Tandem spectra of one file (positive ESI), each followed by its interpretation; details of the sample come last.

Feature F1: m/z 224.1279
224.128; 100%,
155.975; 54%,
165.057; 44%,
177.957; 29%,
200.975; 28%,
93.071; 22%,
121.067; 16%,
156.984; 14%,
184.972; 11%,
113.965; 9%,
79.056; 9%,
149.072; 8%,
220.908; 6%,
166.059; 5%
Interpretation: Tentative composition C12H18NO3+. This scan alone may not settle the call. Much of the strong signal is not assigned to this ion. tR 1.1 min.

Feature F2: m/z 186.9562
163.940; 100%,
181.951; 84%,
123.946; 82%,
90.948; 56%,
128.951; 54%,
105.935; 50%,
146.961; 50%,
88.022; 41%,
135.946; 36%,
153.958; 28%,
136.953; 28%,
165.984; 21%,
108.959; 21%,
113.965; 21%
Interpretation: Likely inorganic or metal-containing ion. Estimated probability 0.80. tR 1.1 min.

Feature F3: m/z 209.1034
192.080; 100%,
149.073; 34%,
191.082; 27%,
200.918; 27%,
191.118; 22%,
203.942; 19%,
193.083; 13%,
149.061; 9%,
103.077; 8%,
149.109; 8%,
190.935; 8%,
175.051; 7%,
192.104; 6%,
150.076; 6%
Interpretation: The ion is C9H13N4O2+. This scan alone may not settle the call. tR 1.1 min.

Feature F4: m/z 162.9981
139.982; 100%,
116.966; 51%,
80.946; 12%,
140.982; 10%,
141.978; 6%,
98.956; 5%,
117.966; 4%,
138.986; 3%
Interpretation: Likely inorganic or metal-containing ion. Estimated probability 0.80. tR 1.1 min.

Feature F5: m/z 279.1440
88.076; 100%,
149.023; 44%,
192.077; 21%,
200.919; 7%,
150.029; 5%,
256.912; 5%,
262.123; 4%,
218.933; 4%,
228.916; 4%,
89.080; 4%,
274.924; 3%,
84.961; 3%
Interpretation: C13H19N4O3+; most likely C13H18N4O3 as [M+H]+. No structure assigned. Estimated probability 0.86. tR 1.1 min.
Annotated peaks: 88.076 C4H10NO+ loss of C9H9N3O2; 149.023 C8H5O3+ loss of C5H14N4; 192.077 C9H10N3O2+ loss of C4H9NO

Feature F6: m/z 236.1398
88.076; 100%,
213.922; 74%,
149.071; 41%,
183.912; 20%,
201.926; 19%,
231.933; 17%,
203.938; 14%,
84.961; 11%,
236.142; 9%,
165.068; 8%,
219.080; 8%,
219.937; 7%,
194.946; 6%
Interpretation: C12H18N3O2+; most likely C12H17N3O2 as [M+H]+. No structure assigned. Much of the strong signal is not assigned to this ion. tR 1.1 min.

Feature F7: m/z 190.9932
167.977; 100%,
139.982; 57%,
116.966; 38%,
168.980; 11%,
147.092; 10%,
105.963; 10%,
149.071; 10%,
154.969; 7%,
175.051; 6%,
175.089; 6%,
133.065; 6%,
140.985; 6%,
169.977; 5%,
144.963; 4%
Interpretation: Likely inorganic or metal-containing ion. Estimated probability 0.80. tR 1.1 min.

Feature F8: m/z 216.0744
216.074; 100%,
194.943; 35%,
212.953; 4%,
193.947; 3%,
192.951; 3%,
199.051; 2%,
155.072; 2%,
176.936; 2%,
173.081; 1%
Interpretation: Probably not a sample metabolite as such: calcium adduct ion, CaC8H18NOS+. Estimated probability 0.57. tR 1.1 min.

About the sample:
Sample origin: Homo sapiens
MS platform: Q Exactive
Study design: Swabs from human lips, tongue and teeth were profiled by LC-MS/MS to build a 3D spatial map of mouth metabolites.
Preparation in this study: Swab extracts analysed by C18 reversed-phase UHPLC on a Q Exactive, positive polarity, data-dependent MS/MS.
Method: C18 RP-UHPLC, Q Exactive, positive mode
Material: mouth swab
Project: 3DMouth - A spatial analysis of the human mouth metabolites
